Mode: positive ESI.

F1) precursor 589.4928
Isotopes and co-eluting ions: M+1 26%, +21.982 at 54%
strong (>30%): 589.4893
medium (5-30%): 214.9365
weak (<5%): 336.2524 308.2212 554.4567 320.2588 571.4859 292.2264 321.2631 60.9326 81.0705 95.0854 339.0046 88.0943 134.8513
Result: Mass differences fit H2O + NH3 to 554.4567. Fragments with one fitting formula: 95.0854 C7H11+, 81.0705 C6H9+. tR 259 s.

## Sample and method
Organism: Mus musculus
Acquired on: Thermo Q Exactive HF-X Orbitrap
Strain: C57BL/6J
Extract: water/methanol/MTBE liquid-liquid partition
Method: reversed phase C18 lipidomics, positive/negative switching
Material: liver
Genotype: wild type
This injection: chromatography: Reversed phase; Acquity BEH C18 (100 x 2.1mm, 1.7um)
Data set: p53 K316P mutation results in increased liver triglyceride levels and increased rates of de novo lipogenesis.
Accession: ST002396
